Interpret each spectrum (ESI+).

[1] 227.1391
82.0652 2
83.0857 4 C6H11+
100.0757 4
100.1121 100 C6H14N+
111.0440 1
117.1387 2
126.0550 1
128.0706 4
139.0864 1
182.1176 10 C10H16NO2+ (CH3NO lost)
209.1649 32
210.1125 15 C11H16NO3+ (NH3 lost)
227.1428 4
Result: C11H19N2O3+; most likely C11H18N2O3 as [M+H]+. No structure assigned. Confidence 0.76. tR 2.1 min.

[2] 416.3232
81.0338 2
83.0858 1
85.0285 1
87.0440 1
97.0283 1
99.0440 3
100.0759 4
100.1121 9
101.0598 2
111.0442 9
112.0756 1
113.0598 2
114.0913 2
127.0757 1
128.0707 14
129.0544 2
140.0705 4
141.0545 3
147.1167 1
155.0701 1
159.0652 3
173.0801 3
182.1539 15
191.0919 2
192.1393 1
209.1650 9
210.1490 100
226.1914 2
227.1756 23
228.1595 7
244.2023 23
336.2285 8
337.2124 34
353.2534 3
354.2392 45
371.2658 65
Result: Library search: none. Formula: undetermined. Neutral losses: C2H7N to 371.2658. Small ions: 128.0707 C6H10NO2+, 111.0442 C6H7O2+, 100.1121 C6H14N+. tR 2.0 min.

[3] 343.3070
83.0858 2 C6H11+
93.0699 1
95.0496 1
97.0286 1
100.1122 49 C6H14N+
109.0650 1
111.0437 1
117.1386 2
139.0766 1
139.0868 1
145.1016 1
157.0131 1
164.1075 1
209.1651 19
226.1920 1
227.1758 8 C12H23N2O2+
298.0861 1
298.1432 1
298.1755 2
308.1194 1
325.2958 2
326.1296 1
326.2809 1
343.3072 100 precursor
Result: Tentatively N,N'-bis(6-aminohexyl)hexanediamide, NCCCCCCNC(=O)CCCCC(=O)NCCCCCCN (C18H38N4O2, [M+H]+). Confidence 0.58. tR 1.8 min.
Candidates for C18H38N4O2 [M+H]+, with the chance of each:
  58% N,N'-bis(6-aminohexyl)hexanediamide, NCCCCCCNC(=O)CCCCC(=O)NCCCCCCN
  42% other

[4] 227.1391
83.0857 4 C6H11+
100.0758 3
100.1121 100 C6H14N+
111.0442 1
117.1387 2
128.0706 2
139.0863 1
182.1176 6 C10H16NO2+ (CH3NO lost)
209.1650 32
210.1125 10 C11H16NO3+ (NH3 lost)
227.1394 3 precursor
Result: C11H19N2O3+; most likely C11H18N2O3 as [M+H]+. No structure assigned. Confidence 0.76. tR 1.9 min.

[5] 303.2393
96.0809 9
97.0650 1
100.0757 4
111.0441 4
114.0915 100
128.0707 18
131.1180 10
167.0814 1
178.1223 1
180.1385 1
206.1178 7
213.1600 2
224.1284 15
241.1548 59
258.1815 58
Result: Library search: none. Candidate ion formulas, none certain: C14H31N4O3+ (70% of fragment height). The first would be C14H30N4O3 as [M+H]+. If C14H31N4O3+: assigned ions: 258.1815 C12H24N3O3+, 131.1180 C6H15N2O+, 128.0707 C6H10NO2+, 114.0915 C6H12NO+, 96.0809 C6H10N+. Neutral losses: C2H7N to 258.1815. tR 2.0 min.

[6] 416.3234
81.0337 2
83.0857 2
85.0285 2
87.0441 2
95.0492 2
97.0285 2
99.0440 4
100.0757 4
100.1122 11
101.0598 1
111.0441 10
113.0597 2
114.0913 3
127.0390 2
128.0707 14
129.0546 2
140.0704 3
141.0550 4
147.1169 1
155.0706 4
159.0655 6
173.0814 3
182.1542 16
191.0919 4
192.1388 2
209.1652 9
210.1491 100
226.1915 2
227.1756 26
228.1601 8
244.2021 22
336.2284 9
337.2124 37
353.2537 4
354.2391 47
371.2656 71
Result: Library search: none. Formula: undetermined. Neutral losses: C2H7N to 371.2656. Small ions: 159.0655 C7H11O4+, 128.0707 C6H10NO2+, 111.0441 C6H7O2+, 100.1122 C6H14N+. tR 1.9 min.

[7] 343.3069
83.0857 2
100.1121 45 C6H14N+
117.1387 2
139.0866 1
209.1650 20
226.1921 1
227.1756 8 C12H23N2O2+
298.1776 1
325.2960 2
326.2790 1
343.3071 100 precursor
Result: Tentatively N,N'-bis(6-aminohexyl)hexanediamide, NCCCCCCNC(=O)CCCCC(=O)NCCCCCCN (C18H38N4O2, [M+H]+). Confidence 0.58. tR 2.1 min.
Candidates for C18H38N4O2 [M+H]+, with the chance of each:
  58% N,N'-bis(6-aminohexyl)hexanediamide, NCCCCCCNC(=O)CCCCC(=O)NCCCCCCN
  42% other

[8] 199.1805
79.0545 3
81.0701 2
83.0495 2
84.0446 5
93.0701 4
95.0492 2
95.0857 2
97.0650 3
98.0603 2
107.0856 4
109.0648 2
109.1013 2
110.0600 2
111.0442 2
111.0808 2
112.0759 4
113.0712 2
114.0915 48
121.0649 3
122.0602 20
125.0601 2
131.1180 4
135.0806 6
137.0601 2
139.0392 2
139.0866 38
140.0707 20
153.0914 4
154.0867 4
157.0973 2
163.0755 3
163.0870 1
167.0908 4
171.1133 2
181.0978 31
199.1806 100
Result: [M+H]+ of C11H22N2O; probably CC(=O)NCCCCNC1CCCC1 or a near isomer. tR 1.9 min.

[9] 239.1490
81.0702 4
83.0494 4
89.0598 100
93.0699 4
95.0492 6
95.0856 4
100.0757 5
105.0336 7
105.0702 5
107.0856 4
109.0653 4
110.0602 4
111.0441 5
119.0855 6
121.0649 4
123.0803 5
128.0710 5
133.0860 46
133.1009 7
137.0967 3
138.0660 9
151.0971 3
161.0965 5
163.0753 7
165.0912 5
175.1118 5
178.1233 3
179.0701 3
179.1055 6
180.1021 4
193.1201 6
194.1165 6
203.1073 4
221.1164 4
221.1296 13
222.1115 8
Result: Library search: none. Candidate ion formulas, none certain: C10H23O6+ (50% of fragment height). Small ions: 138.0660 C6H8N3O+, 133.0860 C6H13O3+, 128.0710 C6H10NO2+, 89.0598 C4H9O2+. Possible markers: 133.0860 (polyethylene glycol unit), 89.0598 (polyethylene glycol unit). tR 1.8 min.

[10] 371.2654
82.0653 1
83.0857 2
100.0757 6 C5H10NO+ from *CCCCC(N)=O
100.1121 14 C6H14N+
111.0441 8 C6H7O2+
112.0757 2
114.0915 2
126.0914 1
128.0706 17 C6H10NO2+ from *C(=O)CCCCC(N)=O
140.0706 4 C7H10NO2+
147.1169 2
166.1590 1
182.1541 23 C11H20NO+
192.1383 2
209.1650 10 C12H21N2O+
210.1490 100 C12H20NO2+
226.1916 1
227.1756 24 C12H23N2O2+ from *CCCCCCNC(=O)CCCCC(N)=O
228.1597 7 C12H22NO3+
244.2021 19 C12H26N3O2+ from *NCCCCCCNC(=O)CCCCC(N)=O
336.2284 8 C18H30N3O3+ (H2O + NH3 lost)
337.2124 29
353.2548 3
354.2390 36 C18H32N3O4+ (NH3 lost)
371.2655 26 precursor
Result: Likely N'-[6-[(6-amino-6-oxohexanoyl)amino]hexyl]hexanediamide, NC(=O)CCCCC(=O)NCCCCCCNC(=O)CCCCC(N)=O (C18H34N4O4, [M+H]+). Confidence 0.76. tR 2.1 min.
Candidates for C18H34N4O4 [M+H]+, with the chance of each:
  76% N'-[6-[(6-amino-6-oxohexanoyl)amino]hexyl]hexanediamide, NC(=O)CCCCC(=O)NCCCCCCNC(=O)CCCCC(N)=O
  24% other

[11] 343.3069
83.0857 2 C6H11+
100.1122 48 C6H14N+
111.0442 1
117.1386 2
127.0868 1
139.0864 1
164.1071 1
209.1651 19
210.1485 1
226.1924 1
227.1756 8 C12H23N2O2+
298.1770 2
325.2972 2
326.1278 1
326.2805 1
343.3072 100 precursor
Result: Tentatively N,N'-bis(6-aminohexyl)hexanediamide, NCCCCCCNC(=O)CCCCC(=O)NCCCCCCN (C18H38N4O2, [M+H]+). Confidence 0.58. tR 1.9 min.
Candidates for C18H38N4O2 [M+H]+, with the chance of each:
  58% N,N'-bis(6-aminohexyl)hexanediamide, NCCCCCCNC(=O)CCCCC(=O)NCCCCCCN
  42% other

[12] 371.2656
82.0653 1
83.0856 2
100.0758 5 C5H10NO+ from *CCCCC(N)=O
100.1121 14 C6H14N+
111.0441 7 C6H7O2+
112.0759 2
114.0915 2
126.0916 1
128.0707 17 C6H10NO2+ from *C(=O)CCCCC(N)=O
140.0707 5 C7H10NO2+
147.1169 1
166.1593 1
182.1541 22 C11H20NO+
192.1382 2
209.1651 9 C12H21N2O+
210.1490 100 C12H20NO2+
226.1915 2
227.1756 23 C12H23N2O2+ from *CCCCCCNC(=O)CCCCC(N)=O
228.1597 7 C12H22NO3+
244.2022 19 C12H26N3O2+ from *NCCCCCCNC(=O)CCCCC(N)=O
336.2282 7 C18H30N3O3+ (H2O + NH3 lost)
337.2124 32
353.2546 3
354.2390 38 C18H32N3O4+ (NH3 lost)
371.2656 28 precursor
Result: Likely N'-[6-[(6-amino-6-oxohexanoyl)amino]hexyl]hexanediamide, NC(=O)CCCCC(=O)NCCCCCCNC(=O)CCCCC(N)=O (C18H34N4O4, [M+H]+). Confidence 0.76. tR 1.8 min.
Candidates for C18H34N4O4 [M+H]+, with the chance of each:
  76% N'-[6-[(6-amino-6-oxohexanoyl)amino]hexyl]hexanediamide, NC(=O)CCCCC(=O)NCCCCCCNC(=O)CCCCC(N)=O
  24% other

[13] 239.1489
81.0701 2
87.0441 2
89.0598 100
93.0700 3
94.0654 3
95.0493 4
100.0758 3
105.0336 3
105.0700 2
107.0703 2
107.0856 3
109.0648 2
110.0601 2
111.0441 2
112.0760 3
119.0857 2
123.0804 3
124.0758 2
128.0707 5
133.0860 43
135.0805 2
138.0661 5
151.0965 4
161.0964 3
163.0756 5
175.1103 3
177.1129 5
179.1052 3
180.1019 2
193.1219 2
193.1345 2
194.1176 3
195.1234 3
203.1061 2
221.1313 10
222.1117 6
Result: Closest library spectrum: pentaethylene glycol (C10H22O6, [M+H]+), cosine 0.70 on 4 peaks; too weak to name it. Candidate ion formulas, none certain: C10H23O6+ (49% of fragment height). The first would be C10H22O6 as [M+H]+. If C10H23O6+: assigned ions: 177.1129 C8H17O4+, 133.0860 C6H13O3+, 95.0493 C6H7O+, 89.0598 C4H9O2+. tR 2.0 min.

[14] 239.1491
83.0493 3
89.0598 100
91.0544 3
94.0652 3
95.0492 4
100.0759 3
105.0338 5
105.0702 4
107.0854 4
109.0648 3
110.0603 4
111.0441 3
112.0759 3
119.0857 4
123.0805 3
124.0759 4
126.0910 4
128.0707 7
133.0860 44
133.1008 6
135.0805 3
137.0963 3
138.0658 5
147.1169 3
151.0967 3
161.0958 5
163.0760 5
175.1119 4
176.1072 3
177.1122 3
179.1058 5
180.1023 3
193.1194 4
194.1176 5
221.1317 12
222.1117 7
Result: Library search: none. Candidate ion formulas, none certain: C10H23O6+ (47% of fragment height). The first would be C10H22O6 as [M+H]+. If C10H23O6+: peaks explained: 133.0860 C6H13O3+, 119.0857 C9H11+, 105.0702 C8H9+, 105.0338 C7H5O+, 95.0492 C6H7O+, 89.0598 C4H9O2+. tR 1.9 min.

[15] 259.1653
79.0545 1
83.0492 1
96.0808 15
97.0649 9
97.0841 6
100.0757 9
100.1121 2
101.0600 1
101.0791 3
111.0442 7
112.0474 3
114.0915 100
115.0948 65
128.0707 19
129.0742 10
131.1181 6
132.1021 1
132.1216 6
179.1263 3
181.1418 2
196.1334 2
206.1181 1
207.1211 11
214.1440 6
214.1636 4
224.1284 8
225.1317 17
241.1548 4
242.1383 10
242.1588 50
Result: C12H23N2O4+; most likely C12H22N2O4 as [M+H]+. No structure assigned. tR 2.0 min.

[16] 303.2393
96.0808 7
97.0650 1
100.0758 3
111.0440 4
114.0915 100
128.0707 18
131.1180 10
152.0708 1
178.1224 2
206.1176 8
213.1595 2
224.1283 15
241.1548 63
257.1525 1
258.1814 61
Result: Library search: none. Candidate ion formulas, none certain: C14H31N4O3+ (70% of fragment height). The first would be C14H30N4O3 as [M+H]+. If C14H31N4O3+: peaks explained: 258.1814 C12H24N3O3+, 131.1180 C6H15N2O+, 128.0707 C6H10NO2+, 114.0915 C6H12NO+, 96.0808 C6H10N+. Neutral losses: C2H7N to 258.1814. tR 1.9 min.

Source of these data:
Source given for the study: environmental samples
MS platform: Q Exactive
Study design: Coral reef dissolved organic matter (DOM) from Mo'orea was extracted from seawater and profiled by untargeted LC-MS/MS.
Sample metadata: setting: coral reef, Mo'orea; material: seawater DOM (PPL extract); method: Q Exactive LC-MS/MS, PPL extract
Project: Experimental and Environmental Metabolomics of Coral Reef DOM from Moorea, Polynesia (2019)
